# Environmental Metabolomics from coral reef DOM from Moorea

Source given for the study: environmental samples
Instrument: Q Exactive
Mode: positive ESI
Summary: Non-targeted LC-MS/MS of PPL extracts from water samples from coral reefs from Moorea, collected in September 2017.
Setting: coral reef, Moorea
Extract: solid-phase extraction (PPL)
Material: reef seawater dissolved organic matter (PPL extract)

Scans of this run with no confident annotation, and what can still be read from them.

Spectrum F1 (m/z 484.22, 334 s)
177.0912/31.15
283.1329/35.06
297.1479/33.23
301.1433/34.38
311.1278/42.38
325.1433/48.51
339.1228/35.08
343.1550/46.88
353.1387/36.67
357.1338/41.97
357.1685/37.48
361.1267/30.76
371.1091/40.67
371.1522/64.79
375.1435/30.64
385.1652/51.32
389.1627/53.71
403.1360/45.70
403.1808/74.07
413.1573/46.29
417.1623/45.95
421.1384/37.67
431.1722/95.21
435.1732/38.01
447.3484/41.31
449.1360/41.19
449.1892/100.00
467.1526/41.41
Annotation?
No formula scored well. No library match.

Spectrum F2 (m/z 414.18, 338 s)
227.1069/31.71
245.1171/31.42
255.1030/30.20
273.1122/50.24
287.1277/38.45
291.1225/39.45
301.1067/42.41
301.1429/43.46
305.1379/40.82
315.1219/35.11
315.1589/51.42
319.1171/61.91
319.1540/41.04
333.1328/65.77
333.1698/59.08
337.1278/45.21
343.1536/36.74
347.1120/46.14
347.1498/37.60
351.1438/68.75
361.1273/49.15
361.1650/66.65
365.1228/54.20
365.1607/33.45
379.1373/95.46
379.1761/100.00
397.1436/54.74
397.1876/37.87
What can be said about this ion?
Reads as metal adduct ion.

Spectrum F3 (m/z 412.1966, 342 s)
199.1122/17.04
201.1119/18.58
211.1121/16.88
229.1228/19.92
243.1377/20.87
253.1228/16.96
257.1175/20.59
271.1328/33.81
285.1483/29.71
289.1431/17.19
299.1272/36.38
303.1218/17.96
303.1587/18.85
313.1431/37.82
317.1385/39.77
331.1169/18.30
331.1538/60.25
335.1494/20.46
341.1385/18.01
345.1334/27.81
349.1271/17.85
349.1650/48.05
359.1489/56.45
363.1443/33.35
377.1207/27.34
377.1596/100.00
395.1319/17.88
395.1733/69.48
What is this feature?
No formula scored well. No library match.

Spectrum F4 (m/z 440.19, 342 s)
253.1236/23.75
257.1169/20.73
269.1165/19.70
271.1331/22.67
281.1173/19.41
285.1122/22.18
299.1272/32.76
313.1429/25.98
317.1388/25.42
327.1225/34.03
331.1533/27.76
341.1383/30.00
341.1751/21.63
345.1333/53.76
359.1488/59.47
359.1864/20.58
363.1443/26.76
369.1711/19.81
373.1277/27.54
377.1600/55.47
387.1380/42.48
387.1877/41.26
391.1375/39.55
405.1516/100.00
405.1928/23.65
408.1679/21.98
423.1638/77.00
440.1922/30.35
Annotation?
No formula scored well. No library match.

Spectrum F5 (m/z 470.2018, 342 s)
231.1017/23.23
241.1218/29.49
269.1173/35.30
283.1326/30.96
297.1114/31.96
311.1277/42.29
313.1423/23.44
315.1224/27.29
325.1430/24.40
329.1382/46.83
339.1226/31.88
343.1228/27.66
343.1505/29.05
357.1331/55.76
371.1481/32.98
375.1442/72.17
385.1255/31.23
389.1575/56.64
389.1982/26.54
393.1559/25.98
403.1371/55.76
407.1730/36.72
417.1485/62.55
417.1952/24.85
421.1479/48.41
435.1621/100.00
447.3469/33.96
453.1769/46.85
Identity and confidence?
No formula scored well. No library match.

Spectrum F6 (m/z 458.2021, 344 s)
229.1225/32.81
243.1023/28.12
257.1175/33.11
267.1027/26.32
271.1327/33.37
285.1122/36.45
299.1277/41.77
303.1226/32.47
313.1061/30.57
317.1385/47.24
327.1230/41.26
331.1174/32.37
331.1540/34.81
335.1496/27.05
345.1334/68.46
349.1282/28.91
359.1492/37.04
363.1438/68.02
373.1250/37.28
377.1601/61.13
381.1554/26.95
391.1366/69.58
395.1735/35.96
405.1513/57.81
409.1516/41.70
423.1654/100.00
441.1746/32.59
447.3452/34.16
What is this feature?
No formula scored well. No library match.

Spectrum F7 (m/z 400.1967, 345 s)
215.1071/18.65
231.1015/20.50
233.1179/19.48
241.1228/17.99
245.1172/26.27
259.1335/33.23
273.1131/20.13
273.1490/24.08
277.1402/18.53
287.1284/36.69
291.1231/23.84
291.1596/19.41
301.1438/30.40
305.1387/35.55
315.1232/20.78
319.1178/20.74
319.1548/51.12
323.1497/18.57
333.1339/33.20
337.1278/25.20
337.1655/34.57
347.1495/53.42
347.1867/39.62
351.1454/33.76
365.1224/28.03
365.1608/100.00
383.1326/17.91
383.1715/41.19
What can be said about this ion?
No formula scored well. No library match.

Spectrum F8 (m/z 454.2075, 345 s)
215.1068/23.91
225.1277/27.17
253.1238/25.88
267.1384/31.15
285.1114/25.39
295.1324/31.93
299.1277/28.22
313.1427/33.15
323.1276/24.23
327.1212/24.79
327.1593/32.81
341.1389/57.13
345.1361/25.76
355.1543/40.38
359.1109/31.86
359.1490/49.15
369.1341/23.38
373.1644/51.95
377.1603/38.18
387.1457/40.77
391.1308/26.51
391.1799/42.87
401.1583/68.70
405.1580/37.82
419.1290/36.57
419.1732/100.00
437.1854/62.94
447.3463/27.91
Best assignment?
No formula scored well. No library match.

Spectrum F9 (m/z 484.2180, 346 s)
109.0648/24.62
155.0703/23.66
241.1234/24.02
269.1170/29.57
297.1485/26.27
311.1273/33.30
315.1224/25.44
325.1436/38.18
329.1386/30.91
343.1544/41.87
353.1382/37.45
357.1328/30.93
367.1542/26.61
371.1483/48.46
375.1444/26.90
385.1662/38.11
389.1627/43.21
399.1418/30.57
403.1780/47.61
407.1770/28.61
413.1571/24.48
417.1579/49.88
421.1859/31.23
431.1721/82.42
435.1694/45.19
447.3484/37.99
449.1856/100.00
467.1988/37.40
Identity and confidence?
Small ions: 155.0703 C8H11O3+, 109.0648 C7H9O+. No formula scored well. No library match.

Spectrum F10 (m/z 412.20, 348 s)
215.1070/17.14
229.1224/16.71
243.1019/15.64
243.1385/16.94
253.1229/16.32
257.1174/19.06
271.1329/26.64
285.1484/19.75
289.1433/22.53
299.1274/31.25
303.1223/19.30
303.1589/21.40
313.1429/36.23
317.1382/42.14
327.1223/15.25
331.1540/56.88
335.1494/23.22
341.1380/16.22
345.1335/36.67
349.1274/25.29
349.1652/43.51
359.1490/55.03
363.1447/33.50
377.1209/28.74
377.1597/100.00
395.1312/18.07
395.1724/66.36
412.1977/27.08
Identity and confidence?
No formula scored well. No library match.

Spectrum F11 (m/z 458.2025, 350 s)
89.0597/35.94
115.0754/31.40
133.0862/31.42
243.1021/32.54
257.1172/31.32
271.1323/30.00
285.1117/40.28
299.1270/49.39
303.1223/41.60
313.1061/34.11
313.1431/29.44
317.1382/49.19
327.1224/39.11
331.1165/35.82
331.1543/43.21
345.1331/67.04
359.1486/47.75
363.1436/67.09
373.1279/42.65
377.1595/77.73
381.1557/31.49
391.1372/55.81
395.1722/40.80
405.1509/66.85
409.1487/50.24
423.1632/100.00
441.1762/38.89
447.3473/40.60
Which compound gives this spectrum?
Small ions: 133.0862 C6H13O3+, 115.0754 C6H11O2+, 89.0597 C4H9O2+. No formula scored well. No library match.

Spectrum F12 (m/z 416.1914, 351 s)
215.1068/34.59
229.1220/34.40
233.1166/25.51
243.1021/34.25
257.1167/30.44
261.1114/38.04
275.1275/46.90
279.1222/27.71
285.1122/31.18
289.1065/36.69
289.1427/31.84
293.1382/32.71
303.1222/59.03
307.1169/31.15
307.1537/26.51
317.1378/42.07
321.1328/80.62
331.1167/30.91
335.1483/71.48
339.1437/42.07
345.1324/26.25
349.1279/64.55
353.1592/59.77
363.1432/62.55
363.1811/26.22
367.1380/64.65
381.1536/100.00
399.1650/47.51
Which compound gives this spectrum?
No formula scored well. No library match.

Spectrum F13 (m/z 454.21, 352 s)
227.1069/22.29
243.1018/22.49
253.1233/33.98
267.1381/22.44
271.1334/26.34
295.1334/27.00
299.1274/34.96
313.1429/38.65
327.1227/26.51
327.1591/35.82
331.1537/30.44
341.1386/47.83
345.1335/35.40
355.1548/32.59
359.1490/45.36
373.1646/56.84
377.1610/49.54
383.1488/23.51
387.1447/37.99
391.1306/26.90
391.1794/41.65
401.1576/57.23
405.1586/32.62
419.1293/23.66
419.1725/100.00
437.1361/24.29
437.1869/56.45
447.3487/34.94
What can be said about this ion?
No formula scored well. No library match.

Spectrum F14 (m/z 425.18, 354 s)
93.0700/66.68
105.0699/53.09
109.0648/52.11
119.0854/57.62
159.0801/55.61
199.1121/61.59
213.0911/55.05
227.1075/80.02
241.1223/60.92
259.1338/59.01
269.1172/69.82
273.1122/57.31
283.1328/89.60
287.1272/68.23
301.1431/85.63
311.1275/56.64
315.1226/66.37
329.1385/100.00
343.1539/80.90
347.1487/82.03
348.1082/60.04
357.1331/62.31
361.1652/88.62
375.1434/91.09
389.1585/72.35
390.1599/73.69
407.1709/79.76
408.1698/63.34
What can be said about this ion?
Reads as metal adduct ion.

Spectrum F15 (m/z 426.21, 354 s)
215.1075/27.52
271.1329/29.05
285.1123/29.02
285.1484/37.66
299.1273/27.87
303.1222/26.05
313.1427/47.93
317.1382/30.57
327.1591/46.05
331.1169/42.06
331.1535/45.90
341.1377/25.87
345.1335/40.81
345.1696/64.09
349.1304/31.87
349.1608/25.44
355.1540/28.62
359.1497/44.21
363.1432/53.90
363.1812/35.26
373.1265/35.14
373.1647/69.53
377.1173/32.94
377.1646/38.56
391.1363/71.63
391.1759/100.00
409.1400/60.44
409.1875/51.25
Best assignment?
No formula scored well. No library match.
